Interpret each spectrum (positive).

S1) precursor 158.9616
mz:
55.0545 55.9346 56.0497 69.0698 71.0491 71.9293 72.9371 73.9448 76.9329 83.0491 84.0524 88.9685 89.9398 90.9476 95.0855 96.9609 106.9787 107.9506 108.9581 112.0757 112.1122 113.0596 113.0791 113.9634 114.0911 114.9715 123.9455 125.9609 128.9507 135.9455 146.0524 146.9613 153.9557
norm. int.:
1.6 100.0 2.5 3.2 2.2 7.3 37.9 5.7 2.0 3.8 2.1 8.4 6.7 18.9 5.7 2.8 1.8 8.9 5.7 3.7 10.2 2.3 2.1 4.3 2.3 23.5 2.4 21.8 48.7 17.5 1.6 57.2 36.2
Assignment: Likely inorganic or metal-containing ion. tR 201 s.

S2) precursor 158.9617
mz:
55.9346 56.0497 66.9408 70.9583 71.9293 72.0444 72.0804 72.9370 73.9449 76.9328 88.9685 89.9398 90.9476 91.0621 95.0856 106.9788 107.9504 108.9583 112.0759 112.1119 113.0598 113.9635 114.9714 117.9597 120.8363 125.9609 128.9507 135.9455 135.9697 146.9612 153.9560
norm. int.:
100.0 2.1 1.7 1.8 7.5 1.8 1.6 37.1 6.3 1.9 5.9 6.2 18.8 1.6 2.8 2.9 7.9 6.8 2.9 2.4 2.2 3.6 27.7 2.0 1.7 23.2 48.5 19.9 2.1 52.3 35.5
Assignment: Likely inorganic or metal-containing ion. tR 205 s.

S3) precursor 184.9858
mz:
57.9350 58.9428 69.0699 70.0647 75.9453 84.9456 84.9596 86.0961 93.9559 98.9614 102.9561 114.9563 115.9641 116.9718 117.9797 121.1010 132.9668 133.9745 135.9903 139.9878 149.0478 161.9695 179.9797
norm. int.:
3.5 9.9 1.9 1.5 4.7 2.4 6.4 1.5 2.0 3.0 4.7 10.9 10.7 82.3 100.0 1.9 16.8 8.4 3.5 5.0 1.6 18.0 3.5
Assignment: Likely inorganic or metal-containing ion. tR 192 s.

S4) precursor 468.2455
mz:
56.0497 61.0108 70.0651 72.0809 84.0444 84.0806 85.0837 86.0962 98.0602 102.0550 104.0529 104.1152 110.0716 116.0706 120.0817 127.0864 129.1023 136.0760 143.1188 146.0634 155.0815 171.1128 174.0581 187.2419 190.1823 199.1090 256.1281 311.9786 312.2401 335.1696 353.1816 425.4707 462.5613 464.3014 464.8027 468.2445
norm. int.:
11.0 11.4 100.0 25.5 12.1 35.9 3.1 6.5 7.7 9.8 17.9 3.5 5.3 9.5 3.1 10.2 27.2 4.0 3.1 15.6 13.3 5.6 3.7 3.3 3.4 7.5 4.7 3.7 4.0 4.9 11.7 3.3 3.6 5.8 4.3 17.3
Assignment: Ion formula probably C21H34N5O7+. This ion alone may not settle the call. tR 193 s.

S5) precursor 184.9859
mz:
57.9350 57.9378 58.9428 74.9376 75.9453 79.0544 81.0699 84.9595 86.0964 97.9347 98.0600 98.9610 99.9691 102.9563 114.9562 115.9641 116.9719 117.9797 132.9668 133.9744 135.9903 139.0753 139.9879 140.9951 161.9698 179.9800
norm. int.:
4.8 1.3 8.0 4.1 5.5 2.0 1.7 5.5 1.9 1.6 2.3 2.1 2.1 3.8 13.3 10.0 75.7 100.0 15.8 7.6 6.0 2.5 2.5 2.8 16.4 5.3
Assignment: Likely inorganic or metal-containing ion. tR 197 s.

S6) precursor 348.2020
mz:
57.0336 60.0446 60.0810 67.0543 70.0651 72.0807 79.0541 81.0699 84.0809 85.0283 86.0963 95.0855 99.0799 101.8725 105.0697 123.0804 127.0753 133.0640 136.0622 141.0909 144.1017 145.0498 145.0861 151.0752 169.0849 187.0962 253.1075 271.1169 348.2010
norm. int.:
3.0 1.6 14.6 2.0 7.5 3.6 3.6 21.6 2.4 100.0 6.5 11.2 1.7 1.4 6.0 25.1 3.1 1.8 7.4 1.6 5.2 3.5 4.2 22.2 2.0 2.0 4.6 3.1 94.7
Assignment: Fragment formulas: 151.0752 C9H11O2+, 123.0804 C8H11O+, 85.0283 C4H5O2+, 81.0699 C6H9+. A weak lead: CAR 9:1;O3, C16H29NO7, [M+H]+. tR 201 s.

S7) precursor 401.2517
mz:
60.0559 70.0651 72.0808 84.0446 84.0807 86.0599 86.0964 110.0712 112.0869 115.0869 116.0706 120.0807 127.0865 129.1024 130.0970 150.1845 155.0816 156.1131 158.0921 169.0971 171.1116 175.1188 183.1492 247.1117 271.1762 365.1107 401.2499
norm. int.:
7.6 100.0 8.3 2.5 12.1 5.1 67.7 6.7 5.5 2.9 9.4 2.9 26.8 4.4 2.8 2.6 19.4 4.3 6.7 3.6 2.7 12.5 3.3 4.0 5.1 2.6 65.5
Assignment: Main product ions: 127.0865 C6H11N2O+, 86.0964 C5H12N+, 70.0651 C4H8N+. Ion formula probably C17H33N6O5+. tR 198 s.

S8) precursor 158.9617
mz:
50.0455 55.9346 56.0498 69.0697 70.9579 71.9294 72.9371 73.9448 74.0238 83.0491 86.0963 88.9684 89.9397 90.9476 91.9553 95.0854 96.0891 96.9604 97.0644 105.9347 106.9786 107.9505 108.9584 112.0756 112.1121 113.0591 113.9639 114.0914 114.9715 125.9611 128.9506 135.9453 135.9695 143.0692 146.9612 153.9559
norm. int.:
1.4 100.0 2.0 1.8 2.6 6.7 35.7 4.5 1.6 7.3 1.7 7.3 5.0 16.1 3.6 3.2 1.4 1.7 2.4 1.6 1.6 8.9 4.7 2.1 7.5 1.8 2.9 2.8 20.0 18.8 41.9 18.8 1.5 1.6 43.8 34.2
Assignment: Likely inorganic or metal-containing ion. tR 197 s.

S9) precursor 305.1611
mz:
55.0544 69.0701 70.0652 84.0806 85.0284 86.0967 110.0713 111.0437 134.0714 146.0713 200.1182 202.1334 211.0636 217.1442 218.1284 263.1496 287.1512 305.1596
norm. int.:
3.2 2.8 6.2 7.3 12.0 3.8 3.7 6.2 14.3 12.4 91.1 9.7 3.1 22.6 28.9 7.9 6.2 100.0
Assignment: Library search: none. Formula candidates: C15H21N4O3+, score 0.79. The first would be C15H20N4O3 as [M+H]+. Assuming C15H21N4O3+: fragments: 218.1284 C12H16N3O+, 200.1182 C12H14N3+. tR 208 s.

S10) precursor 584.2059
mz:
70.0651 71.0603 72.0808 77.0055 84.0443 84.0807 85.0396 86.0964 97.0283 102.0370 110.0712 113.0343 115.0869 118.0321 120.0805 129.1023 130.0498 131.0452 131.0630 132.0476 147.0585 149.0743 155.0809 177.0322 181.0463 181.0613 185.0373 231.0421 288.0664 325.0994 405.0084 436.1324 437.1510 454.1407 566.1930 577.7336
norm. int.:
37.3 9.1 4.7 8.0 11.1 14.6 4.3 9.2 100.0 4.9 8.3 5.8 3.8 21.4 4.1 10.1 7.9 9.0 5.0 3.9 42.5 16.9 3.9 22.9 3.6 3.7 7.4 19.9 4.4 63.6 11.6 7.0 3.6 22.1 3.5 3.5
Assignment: Ion C21H38N5O10S2+, likely [M+H]+ of C21H37N5O10S2; structure open. A better scan would help confirm this. tR 193 s.
Candidates for C21H37N5O10S2 [M+H]+, with the chance of each: 0.16 CC(C)(CO)C(O)C(=O)NCCC(=O)NCCSSCC(NC(=O)CCC(N)C(=O)O)C(=O)NCC(=O)O (in silico); 0.84 none of these

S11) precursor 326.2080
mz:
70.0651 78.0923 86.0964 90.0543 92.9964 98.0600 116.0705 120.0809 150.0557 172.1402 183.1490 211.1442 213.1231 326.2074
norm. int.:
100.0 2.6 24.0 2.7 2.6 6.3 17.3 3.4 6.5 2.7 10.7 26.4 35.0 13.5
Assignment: Tentatively Ile-Pro-Pro, CCC(C)C(N)C(=O)N1CCCC1C(=O)N1CCCC1C(=O)O or a related isomer (C16H27N3O4, [M+H]+). Likely class: Polypeptides. tR 203 s.
Candidates for C16H27N3O4 [M+H]+, with the chance of each: 0.57 Ile-Pro-Pro, CCC(C)C(N)C(=O)N1CCCC1C(=O)N1CCCC1C(=O)O; 0.13 Leu-Pro-Pro, CC(C)CC(N)C(=O)N1CCCC1C(=O)N1CCCC1C(=O)O; 0.30 none of these

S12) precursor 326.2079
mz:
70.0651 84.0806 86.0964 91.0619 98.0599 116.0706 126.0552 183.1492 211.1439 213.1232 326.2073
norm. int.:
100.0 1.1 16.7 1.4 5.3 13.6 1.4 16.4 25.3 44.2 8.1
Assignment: Assigned ions: 213.1232 C10H17N2O3+, 211.1439 C11H19N2O2+, 183.1492 C10H19N2O+, 116.0706 C5H10NO2+, 86.0964 C5H12N+, 70.0651 C4H8N+. Tentatively Ile-Pro-Pro, CCC(C)C(N)C(=O)N1CCCC1C(=O)N1CCCC1C(=O)O or a related isomer (C16H27N3O4, [M+H]+). Likely class: Polypeptides. tR 199 s.
Candidates for C16H27N3O4 [M+H]+, with the chance of each: 0.57 Ile-Pro-Pro, CCC(C)C(N)C(=O)N1CCCC1C(=O)N1CCCC1C(=O)O; 0.13 Leu-Pro-Pro, CC(C)CC(N)C(=O)N1CCCC1C(=O)N1CCCC1C(=O)O; 0.30 none of these

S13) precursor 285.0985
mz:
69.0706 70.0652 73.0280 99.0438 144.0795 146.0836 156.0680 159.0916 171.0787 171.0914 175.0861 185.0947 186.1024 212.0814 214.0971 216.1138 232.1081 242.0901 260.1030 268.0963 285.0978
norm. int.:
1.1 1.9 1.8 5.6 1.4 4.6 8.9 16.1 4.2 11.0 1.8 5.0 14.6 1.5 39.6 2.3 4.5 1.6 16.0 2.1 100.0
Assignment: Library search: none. No formula scored well. Low-mass fragments fit 171.0914 C11H11N2+, 159.0916 C10H11N2+, 99.0438 C5H7O2+. Commonly read as 159.0916 (tryptophan immonium), though other structures fit. tR 207 s.

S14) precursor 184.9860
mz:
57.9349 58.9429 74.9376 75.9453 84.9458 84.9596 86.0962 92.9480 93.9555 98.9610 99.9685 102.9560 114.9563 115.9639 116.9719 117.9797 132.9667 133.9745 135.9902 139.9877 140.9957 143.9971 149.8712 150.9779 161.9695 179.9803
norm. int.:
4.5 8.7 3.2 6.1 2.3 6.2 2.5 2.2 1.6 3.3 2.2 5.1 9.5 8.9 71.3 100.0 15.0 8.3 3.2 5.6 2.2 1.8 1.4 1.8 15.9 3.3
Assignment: Likely inorganic or metal-containing ion. tR 201 s.

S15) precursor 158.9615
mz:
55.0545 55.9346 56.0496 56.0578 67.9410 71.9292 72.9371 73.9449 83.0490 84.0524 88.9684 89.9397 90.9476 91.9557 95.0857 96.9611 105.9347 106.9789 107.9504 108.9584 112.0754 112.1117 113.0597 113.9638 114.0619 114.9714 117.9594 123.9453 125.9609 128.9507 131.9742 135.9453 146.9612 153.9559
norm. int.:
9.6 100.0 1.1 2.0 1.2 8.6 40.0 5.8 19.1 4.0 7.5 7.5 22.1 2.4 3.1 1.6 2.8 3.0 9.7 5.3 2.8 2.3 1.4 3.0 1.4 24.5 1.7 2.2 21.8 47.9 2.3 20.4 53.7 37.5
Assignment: Likely inorganic or metal-containing ion. tR 193 s.

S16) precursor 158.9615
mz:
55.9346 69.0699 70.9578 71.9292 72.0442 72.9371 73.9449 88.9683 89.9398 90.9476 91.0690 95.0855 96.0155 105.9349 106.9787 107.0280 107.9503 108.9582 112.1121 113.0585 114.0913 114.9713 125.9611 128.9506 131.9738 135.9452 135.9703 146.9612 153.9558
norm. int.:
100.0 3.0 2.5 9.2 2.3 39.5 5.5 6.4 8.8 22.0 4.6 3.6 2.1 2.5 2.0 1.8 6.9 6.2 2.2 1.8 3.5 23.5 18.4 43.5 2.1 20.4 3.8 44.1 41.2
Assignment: Likely inorganic or metal-containing ion. tR 209 s.

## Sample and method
Source: Mus musculus
Mass spectrometer: Q Exactive
Study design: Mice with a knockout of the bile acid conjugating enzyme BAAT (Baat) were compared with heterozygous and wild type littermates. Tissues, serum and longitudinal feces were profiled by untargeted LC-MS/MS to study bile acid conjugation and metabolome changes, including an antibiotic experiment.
Material: liver
Extract: 70% methanol
Genotype: Baat knockout
Data set: BAAT knockout mouse metabolome
Keywords: Mouse, bile acid, BAAT
Accession: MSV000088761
